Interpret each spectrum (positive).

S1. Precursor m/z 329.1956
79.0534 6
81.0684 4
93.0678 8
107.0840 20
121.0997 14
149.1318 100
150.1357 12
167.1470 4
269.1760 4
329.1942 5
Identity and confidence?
C17H29O6+; most likely C17H28O6 as [M+H]+. No structure assigned. This scan alone may not settle the call. Estimated probability 0.88. tR 5.2 min.
Peak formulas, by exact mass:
79.0534: C6H7+
149.1318: C11H17+
329.1942: precursor

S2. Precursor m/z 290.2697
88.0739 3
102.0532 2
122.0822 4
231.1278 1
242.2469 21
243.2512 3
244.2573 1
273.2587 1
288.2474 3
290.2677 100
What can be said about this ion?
Composition C16H36NO3+; not identified further. This scan alone may not settle the call. Estimated probability 0.95. tR 5.3 min.
Peak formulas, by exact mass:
242.2469: C15H32NO+ (CH4O2 lost)
290.2677: precursor
Structure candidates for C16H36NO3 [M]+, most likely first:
dodecyl-hydroxy-bis(2-hydroxyethyl)azanium, CCCCCCCCCCCC[N+](O)(CCO)CCO (0.30)
none of these (0.70)

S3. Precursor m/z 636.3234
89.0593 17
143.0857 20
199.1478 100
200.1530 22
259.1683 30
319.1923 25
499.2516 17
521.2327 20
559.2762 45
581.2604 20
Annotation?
Low-mass fragments fit 143.0857 C11H11+, 89.0593 C4H9O2+. No formula scored well. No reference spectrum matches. tR 5.3 min.

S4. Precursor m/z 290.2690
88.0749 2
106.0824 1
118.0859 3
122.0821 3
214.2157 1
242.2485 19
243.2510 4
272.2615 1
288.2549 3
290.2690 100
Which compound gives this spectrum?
C16H36NO3+; most likely C16H35NO3 as [M+H]+. No structure assigned. Likely class: Organonitrogen compounds. Estimated probability 0.79. tR 5.3 min.
Peak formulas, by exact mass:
88.0749: C4H10NO+
118.0859: C5H12NO2+
242.2485: C15H32NO+ (CH4O2 lost)
290.2690: precursor
Structure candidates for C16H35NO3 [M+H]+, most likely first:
N,N-bis(2-hydroxyethyl)dodecan-1-amine oxide, CCCCCCCCCCCC[N+]([O-])(CCO)CCO (0.46)
none of these (0.54)

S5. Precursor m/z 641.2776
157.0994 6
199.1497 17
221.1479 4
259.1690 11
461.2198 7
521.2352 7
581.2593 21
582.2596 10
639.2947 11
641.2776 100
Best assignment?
No formula scored well. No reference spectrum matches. tR 5.3 min.

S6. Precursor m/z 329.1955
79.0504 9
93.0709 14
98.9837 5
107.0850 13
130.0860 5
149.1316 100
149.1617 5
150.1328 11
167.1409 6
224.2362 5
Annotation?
C17H29O6+; most likely C17H28O6 as [M+H]+. No structure assigned. This scan alone may not settle the call. Estimated probability 0.88. tR 5.3 min.
Peak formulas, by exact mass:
107.0850: C8H11+
149.1316: C11H17+

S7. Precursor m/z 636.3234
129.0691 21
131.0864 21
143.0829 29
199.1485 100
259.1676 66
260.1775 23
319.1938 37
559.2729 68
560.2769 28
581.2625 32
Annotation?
Low-mass fragments fit 129.0691 C10H9+. No formula scored well. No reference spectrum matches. tR 5.3 min.

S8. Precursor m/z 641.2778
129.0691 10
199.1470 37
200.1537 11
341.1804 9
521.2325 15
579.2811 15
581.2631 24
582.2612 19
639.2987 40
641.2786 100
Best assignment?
Low-mass fragments fit 129.0691 C10H9+. No formula scored well. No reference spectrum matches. tR 5.3 min.

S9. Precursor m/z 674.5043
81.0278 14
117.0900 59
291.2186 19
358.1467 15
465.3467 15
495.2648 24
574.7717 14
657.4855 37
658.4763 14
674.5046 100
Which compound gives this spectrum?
Composition C33H72NO12+; not identified further. This scan alone may not settle the call. tR 5.3 min.

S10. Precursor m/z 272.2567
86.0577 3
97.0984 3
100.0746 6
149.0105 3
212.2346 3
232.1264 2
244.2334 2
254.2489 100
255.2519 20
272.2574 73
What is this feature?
Best ion formula, uncertain: C16H34NO2+. This scan alone may not settle the call. tR 5.3 min.

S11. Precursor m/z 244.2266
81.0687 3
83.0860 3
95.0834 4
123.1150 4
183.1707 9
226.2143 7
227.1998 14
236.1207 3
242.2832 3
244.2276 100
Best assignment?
[M+H]+ of C14H29NO2; probably N-lauroylethanolamine, CCCCCCCCCCCC(=O)NCCO or a near isomer. tR 5.3 min.

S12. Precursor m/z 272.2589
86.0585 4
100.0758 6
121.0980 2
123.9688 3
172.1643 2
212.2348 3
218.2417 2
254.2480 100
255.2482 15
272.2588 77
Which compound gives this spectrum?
Best ion formula, uncertain: C16H34NO2+. This scan alone may not settle the call. Estimated probability 0.85. tR 5.3 min.
Peak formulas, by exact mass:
100.0758: C5H10NO+
254.2480: C16H32NO+ (H2O lost)
272.2588: precursor

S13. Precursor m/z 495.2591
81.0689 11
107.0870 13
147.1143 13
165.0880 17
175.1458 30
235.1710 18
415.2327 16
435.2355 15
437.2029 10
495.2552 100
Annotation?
Best ion formula, uncertain: C26H39O9+. tR 5.3 min.

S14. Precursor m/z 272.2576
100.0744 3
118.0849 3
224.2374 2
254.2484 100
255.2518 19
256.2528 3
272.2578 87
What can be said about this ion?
C16H34NO2+; most likely C16H33NO2 as [M+H]+. No structure assigned. Estimated probability 0.79. tR 5.3 min.
Peak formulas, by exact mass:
254.2484: C16H32NO+ (H2O lost)
272.2578: precursor
Structure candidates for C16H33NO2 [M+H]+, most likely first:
CCCCCCCCCCCCN1CCOC(O)C1 (in silico) (0.11)
none of these (0.89)

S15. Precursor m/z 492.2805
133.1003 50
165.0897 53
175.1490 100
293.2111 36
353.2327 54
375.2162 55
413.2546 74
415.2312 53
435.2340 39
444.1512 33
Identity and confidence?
C23H42NO10+; most likely C23H38O10 as [M+NH4]+. No structure assigned. tR 5.3 min.

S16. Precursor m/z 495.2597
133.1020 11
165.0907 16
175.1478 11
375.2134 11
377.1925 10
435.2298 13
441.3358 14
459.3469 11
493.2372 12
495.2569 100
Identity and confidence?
Best ion formula, uncertain: C24H40NaO9+. This scan alone may not settle the call. tR 5.4 min.

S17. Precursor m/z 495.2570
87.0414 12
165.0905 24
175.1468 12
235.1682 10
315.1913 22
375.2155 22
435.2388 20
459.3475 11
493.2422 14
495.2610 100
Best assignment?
Mass differences fit C6H12O6 to 315.1913. Candidate ion formulas, none certain: C24H40NaO9+ (68% of fragment height). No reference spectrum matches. tR 5.4 min.

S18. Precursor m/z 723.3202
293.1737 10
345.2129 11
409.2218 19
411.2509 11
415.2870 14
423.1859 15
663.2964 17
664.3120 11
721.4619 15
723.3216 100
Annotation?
Best ion formula, uncertain: C34H52NaO15+. This scan alone may not settle the call. Estimated probability 0.79. tR 5.4 min.
Peak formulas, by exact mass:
293.1737: C17H25O4+
409.2218: C22H33O7+
423.1859: C18H31O11+
663.2964: C32H48NaO13+ (C2H4O2 lost)
723.3216: precursor

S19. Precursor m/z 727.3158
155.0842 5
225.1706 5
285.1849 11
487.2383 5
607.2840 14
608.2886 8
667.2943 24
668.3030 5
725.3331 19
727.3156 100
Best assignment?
Best ion formula, uncertain: C33H52NaO16+. Another ion of the same compound would help confirm this. tR 5.4 min.

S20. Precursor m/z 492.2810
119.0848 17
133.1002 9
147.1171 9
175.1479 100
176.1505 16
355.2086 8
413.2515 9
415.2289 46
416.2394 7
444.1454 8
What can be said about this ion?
C23H42NO10+; most likely C23H38O10 as [M+NH4]+. No structure assigned. Likely class: Carboxylic acids and derivatives. Estimated probability 0.84. tR 5.4 min.
Peak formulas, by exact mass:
119.0848: C9H11+
133.1002: C10H13+
147.1171: C11H15+
175.1479: C13H19+
355.2086: C19H31O6+
413.2515: C22H37O7+ (CH5NO3 lost)
415.2289: C21H35O8+ (C2H7NO2 lost)
Structure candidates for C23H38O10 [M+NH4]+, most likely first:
(4,6,7,9-tetraacetyloxy-5-propyldecan-2-yl) acetate, CCCC(C(CC(C)OC(C)=O)OC(C)=O)C(OC(C)=O)C(CC(C)OC(C)=O)OC(C)=O (0.09)
CCCC(CC(CC(CC(CC(C)OC(C)=O)OC(C)=O)OC(C)=O)OC(C)=O)OC(C)=O (in silico) (0.05)
none of these (0.86)

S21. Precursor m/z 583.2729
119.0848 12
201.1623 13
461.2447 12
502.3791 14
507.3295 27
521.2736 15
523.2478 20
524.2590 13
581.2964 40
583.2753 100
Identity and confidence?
Best ion formula, uncertain: C29H43O12+. This scan alone may not settle the call. tR 5.5 min.

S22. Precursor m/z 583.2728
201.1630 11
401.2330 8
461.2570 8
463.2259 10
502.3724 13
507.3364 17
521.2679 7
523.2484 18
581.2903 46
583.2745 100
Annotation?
Best ion formula, uncertain: C27H44NaO12+. This scan alone may not settle the call. tR 5.5 min.

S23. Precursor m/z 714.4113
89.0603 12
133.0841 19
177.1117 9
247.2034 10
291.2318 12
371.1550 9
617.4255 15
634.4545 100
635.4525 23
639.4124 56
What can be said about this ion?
Mass differences fit SO3 to 634.4545. Low-mass fragments fit 89.0603 C4H9O2+. No formula scored well. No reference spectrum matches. tR 5.5 min.

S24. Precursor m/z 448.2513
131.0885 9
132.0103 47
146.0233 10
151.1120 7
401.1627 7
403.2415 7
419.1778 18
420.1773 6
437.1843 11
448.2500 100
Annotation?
Low-mass fragments fit 151.1120 C10H15O+. No formula scored well. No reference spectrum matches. tR 5.5 min.

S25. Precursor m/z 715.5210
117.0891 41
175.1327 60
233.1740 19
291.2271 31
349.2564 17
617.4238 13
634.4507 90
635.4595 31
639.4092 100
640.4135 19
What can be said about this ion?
Best ion formula, uncertain: C36H75O13+. This scan alone may not settle the call. tR 5.5 min.

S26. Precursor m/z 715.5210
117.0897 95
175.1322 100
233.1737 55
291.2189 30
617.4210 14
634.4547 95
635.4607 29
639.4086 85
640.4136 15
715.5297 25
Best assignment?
[M+H]+ of C36H74O13, probably PPG (12), CC(O)COC(C)COC(C)COC(C)COC(C)COC(C)COC(C)COC(C)COC(C)COC(C)COC(C)COC(C)CO. Likely class: Organooxygen compounds. Estimated probability 0.83. tR 5.5 min.
Peak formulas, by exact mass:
117.0897: C6H13O2+
175.1322: C9H19O3+
233.1737: C12H25O4+
617.4210: C33H61O10+ (C3H14O3 lost)
Structure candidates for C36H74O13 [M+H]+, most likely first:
PPG (12), CC(O)COC(C)COC(C)COC(C)COC(C)COC(C)COC(C)COC(C)COC(C)COC(C)COC(C)COC(C)CO (0.83)
none of these (0.17)

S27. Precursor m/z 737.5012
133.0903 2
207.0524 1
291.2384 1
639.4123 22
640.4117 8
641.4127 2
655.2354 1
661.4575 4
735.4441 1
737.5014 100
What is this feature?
Best ion formula, uncertain: C36H74NaO13+. Another ion of the same compound would help confirm this. tR 5.5 min.

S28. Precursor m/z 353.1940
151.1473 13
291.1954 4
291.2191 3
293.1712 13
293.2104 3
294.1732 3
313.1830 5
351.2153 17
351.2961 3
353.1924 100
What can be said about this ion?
Composition C17H30NaO6+; not identified further. This scan alone may not settle the call. tR 5.5 min.

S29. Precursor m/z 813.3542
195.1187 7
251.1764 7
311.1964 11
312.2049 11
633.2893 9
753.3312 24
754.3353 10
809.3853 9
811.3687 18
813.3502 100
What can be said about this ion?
Mass differences fit C2H4O2 to 753.3312, C6H12O6 to 633.2893. No formula scored well. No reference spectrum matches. tR 5.6 min.

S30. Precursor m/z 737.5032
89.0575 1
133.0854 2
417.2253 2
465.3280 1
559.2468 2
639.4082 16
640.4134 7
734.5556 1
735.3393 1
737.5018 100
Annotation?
[M+Na]+ of C36H74O13; a weak lead is PPG (12), CC(O)COC(C)COC(C)COC(C)COC(C)COC(C)COC(C)COC(C)COC(C)COC(C)COC(C)COC(C)CO or something close to it. Another ion of the same compound would help confirm this. Estimated probability 0.54. tR 5.6 min.
Peak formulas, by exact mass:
133.0854: C6H13O3+
737.5018: precursor

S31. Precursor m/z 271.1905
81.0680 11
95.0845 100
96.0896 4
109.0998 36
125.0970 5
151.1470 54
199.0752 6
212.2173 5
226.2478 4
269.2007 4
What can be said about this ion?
C15H27O4+; most likely C15H26O4 as [M+H]+. No structure assigned. Estimated probability 0.87. tR 5.6 min.
Peak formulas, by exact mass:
95.0845: C7H11+
109.0998: C8H13+
151.1470: C11H19+

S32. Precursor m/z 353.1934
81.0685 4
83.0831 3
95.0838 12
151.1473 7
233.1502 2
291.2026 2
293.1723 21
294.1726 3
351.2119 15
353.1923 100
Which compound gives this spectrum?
Composition C17H30NaO6+; not identified further. This scan alone may not settle the call. Estimated probability 0.91. tR 5.6 min.
Peak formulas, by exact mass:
151.1473: C11H19+
233.1502: C13H22NaO2+
293.1723: C15H26NaO4+ (C2H4O2 lost)
353.1923: precursor

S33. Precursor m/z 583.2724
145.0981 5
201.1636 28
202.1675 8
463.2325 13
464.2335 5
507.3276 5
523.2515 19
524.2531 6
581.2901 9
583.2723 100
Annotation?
Best ion formula, uncertain: C27H44NaO12+. This scan alone may not settle the call. Estimated probability 0.79. tR 5.6 min.
Peak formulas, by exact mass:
201.1636: C15H21+
463.2325: C25H35O8+
583.2723: precursor

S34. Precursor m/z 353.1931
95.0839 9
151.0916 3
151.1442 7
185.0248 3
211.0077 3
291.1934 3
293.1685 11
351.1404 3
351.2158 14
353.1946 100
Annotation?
Best ion formula, uncertain: C17H30NaO6+. This scan alone may not settle the call. tR 5.6 min.

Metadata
Organism: Homo sapiens
MS platform: maXis
Study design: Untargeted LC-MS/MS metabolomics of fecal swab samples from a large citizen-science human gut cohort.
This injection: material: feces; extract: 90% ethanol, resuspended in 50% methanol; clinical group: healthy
Dataset: AmericanGut3K dataset
Repository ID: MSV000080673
